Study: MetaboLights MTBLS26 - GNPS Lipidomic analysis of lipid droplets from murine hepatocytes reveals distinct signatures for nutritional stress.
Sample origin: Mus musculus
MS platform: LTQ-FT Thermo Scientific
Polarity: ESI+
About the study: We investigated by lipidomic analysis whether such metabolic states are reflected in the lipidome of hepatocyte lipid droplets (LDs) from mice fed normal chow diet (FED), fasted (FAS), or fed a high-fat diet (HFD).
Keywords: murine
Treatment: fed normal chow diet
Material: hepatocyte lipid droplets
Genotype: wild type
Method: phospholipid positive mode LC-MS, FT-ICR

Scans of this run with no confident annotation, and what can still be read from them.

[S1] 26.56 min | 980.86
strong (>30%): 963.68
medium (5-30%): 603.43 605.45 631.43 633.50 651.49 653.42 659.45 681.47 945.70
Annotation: Best ion formula, uncertain: C63H114NO6+.

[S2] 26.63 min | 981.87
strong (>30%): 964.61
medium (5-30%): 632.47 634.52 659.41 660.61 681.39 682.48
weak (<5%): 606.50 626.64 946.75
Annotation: Best ion formula, uncertain: C63H114NO6+. What was isolated is the M+1 isotope of that ion.

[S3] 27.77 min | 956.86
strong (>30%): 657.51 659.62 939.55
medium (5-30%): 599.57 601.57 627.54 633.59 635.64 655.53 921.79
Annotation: Best ion formula, uncertain: C61H114NO6+.

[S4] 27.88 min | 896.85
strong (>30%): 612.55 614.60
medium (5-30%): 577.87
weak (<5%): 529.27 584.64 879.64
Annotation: Best ion formula, uncertain: C56H112NO6+. What was isolated is the M+2 isotope of that ion.

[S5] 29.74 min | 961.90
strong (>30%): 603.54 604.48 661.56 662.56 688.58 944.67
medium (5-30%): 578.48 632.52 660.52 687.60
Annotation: Best ion formula, uncertain: C61H118NO6+. What was isolated is the M+1 isotope of that ion.

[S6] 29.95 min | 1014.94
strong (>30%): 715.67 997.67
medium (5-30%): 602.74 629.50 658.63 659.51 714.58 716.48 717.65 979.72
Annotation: Best ion formula, uncertain: C65H124NO6+. A better scan would help confirm this.

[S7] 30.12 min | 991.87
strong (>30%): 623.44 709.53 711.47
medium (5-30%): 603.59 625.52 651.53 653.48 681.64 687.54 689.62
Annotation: Best ion formula, uncertain: C65H115O6+. A better scan would help confirm this.

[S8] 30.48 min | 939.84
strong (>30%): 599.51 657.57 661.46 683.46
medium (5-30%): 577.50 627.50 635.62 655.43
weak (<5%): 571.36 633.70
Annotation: Best ion formula, uncertain: C61H111O6+. A better scan would help confirm this.

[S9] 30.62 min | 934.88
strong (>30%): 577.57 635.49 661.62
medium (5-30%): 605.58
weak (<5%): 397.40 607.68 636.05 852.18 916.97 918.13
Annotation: Best ion formula, uncertain: C59H116NO6+.

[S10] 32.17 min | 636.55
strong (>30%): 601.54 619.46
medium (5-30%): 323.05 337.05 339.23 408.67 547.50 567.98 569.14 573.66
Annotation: Best ion formula, uncertain: C39H74NO5+. A better scan would help confirm this.
